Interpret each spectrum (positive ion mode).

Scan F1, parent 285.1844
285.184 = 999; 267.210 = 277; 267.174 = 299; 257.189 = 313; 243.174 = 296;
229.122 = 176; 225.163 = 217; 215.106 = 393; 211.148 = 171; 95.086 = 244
Small ions: 95.086 C7H11+. It comes off at 47.6 min.

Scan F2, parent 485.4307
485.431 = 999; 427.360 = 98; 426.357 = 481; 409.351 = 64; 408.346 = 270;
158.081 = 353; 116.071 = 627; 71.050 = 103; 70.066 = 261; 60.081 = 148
Small ions: 158.081 C7H12NO3+, 116.071 C5H10NO2+. It comes off at 47.8 min.

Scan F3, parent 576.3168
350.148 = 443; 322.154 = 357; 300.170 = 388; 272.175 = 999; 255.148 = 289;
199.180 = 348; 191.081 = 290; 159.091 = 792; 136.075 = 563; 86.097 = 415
Small ions: 159.091 C10H11N2+, 136.075 C8H10NO+. It comes off at 47.5 min.

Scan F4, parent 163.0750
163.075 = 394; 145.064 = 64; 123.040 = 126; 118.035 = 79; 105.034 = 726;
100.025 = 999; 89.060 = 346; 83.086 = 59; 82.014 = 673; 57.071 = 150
Small ions: 89.060 C4H9O2+. It comes off at 47.6 min.

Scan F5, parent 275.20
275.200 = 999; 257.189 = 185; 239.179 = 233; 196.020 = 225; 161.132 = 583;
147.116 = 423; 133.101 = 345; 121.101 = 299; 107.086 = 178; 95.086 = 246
Small ions: 161.132 C12H17+, 147.116 C11H15+, 133.101 C10H13+, 107.086 C8H11+, 95.086 C7H11+. It comes off at 47.6 min.

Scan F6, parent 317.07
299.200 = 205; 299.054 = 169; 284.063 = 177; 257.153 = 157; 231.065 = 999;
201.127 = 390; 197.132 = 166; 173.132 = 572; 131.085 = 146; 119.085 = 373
Small ions: 131.085 C10H11+, 119.085 C9H11+. It comes off at 47.7 min.

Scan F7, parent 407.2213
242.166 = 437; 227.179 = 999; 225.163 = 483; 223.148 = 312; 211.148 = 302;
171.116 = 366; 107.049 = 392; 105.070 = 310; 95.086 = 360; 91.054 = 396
Small ions: 171.116 C13H15+, 107.049 C7H7O+, 105.070 C8H9+, 95.086 C7H11+, 91.054 C7H7+. It comes off at 47.8 min.

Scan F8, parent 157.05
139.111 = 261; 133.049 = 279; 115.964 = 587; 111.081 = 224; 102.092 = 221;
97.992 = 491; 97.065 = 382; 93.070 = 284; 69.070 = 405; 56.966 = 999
Small ions: 97.065 C6H9O+. It comes off at 47.6 min.

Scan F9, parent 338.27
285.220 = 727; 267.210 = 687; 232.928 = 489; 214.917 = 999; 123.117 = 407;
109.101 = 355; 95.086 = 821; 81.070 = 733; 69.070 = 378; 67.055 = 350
Small ions: 123.117 C9H15+, 109.101 C8H13+, 95.086 C7H11+. It comes off at 47.7 min.

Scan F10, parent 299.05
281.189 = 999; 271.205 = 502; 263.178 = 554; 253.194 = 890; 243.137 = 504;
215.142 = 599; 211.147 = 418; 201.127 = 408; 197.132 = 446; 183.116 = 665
Not annotated. It comes off at 47.7 min.

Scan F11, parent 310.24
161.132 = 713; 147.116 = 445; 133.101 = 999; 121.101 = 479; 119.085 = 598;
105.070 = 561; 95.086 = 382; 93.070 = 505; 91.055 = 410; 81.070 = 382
Small ions: 105.070 C8H9+, 95.086 C7H11+, 93.070 C7H9+, 91.055 C7H7+. It comes off at 47.7 min.

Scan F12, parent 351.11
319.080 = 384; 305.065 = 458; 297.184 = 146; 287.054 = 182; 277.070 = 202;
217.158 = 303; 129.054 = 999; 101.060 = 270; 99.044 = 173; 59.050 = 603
Small ions: 129.054 C6H9O3+, 101.060 C5H9O2+, 99.044 C5H7O2+. It comes off at 47.7 min.

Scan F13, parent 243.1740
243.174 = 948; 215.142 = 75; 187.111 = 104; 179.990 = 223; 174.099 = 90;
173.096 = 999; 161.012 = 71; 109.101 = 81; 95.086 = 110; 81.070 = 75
Small ions: 109.101 C8H13+, 95.086 C7H11+. It comes off at 47.7 min.

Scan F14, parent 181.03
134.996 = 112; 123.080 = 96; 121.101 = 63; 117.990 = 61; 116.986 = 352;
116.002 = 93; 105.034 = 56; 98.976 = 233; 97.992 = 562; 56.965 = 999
Likely calcium adduct ion: CaC6H9N2O2+. It comes off at 47.6 min.

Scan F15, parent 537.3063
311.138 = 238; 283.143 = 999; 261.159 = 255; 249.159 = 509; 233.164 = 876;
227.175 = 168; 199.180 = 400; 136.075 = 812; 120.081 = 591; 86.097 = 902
Small ions: 136.075 C8H10NO+, 120.081 C8H10N+. It comes off at 47.7 min.

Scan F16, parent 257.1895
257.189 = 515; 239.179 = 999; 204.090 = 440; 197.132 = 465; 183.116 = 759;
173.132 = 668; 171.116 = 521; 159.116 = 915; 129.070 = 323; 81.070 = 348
Small ions: 173.132 C13H17+, 171.116 C13H15+, 159.116 C12H15+, 129.070 C10H9+. It comes off at 47.7 min.

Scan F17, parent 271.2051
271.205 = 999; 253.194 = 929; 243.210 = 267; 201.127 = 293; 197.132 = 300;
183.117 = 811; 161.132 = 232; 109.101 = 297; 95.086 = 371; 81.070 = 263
Small ions: 161.132 C12H17+, 109.101 C8H13+, 95.086 C7H11+. It comes off at 47.4 min.

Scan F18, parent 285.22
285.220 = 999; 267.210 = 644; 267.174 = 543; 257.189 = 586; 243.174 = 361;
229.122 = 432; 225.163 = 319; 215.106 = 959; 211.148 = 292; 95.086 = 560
Small ions: 95.086 C7H11+. It comes off at 47.5 min.

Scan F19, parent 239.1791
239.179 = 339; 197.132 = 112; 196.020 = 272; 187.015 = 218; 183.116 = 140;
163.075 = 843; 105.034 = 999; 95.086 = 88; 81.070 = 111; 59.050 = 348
Small ions: 95.086 C7H11+. It comes off at 47.7 min.

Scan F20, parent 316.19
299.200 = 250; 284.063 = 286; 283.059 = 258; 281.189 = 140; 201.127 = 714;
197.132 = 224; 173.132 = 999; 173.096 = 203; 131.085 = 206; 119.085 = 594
Small ions: 173.132 C13H17+, 131.085 C10H11+, 119.085 C9H11+. It comes off at 47.5 min.

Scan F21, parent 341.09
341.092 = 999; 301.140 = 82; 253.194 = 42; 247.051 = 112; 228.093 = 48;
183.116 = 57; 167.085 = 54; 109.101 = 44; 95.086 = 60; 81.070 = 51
Small ions: 109.101 C8H13+, 95.086 C7H11+, 81.070 C6H9+. It comes off at 47.6 min.

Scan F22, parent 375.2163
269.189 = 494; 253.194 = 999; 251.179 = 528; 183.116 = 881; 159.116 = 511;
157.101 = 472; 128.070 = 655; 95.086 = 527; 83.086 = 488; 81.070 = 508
Small ions: 159.116 C12H15+, 157.101 C12H13+, 128.070 C6H10NO2+, 95.086 C7H11+, 83.086 C6H11+, 81.070 C6H9+. It comes off at 47.8 min.

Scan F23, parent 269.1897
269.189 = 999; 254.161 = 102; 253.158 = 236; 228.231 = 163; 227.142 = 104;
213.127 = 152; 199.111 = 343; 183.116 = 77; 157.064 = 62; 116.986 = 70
Small ions: 157.064 C11H9O+. It comes off at 47.5 min.

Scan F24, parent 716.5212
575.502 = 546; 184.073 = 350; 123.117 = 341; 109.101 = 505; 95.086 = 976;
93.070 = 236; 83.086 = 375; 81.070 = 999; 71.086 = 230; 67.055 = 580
Small ions: 123.117 C9H15+, 109.101 C8H13+, 95.086 C7H11+, 93.070 C7H9+. It comes off at 47.6 min.

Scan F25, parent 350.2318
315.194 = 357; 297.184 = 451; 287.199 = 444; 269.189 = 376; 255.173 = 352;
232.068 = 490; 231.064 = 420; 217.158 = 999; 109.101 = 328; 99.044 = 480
Small ions: 109.101 C8H13+, 99.044 C5H7O2+. It comes off at 47.6 min.

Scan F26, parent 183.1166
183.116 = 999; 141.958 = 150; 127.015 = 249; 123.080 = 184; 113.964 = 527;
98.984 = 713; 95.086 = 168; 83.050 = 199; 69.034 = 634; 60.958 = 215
Small ions: 95.086 C7H11+. It comes off at 47.5 min.

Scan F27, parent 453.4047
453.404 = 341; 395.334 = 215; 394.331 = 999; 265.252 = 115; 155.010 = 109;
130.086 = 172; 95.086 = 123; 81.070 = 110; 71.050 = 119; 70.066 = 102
Small ions: 130.086 C6H12NO2+, 95.086 C7H11+. It comes off at 47.5 min.

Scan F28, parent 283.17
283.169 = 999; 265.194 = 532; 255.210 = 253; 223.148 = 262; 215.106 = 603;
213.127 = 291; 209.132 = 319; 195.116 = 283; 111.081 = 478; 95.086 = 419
Small ions: 111.081 C7H11O+, 95.086 C7H11+. It comes off at 47.5 min.

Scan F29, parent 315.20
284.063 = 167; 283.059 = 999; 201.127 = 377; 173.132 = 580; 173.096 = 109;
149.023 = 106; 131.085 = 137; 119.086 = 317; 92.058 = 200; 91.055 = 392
Unassigned. It comes off at 47.6 min.

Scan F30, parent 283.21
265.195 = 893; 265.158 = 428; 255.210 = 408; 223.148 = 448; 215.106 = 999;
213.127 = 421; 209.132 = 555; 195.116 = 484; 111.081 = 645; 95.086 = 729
Small ions: 111.081 C7H11O+, 95.086 C7H11+. It comes off at 47.7 min.

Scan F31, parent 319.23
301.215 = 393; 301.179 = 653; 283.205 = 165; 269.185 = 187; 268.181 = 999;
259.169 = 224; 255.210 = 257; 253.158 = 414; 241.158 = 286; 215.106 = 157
Not annotated. It comes off at 47.6 min.

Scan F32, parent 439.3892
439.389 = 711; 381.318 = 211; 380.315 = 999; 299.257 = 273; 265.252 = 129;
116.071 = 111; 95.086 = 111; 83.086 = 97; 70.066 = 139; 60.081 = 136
Small ions: 116.071 C5H10NO2+, 95.086 C7H11+. It comes off at 47.5 min.

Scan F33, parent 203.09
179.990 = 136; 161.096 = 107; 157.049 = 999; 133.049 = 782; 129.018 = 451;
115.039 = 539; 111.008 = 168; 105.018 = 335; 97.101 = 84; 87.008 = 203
Small ions: 157.049 C7H9O4+, 133.049 C5H9O4+, 129.018 C5H5O4+, 115.039 C5H7O3+, 105.018 C3H5O4+, 97.101 C7H13+. It comes off at 47.6 min.

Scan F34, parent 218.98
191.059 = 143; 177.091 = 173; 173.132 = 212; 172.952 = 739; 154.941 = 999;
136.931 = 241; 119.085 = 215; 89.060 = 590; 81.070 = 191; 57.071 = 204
Not annotated. It comes off at 47.5 min.

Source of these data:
Species: Aspergillus wentii
Mass spectrometer: Q Exactive
Study: FAC-MS A terreus
MassIVE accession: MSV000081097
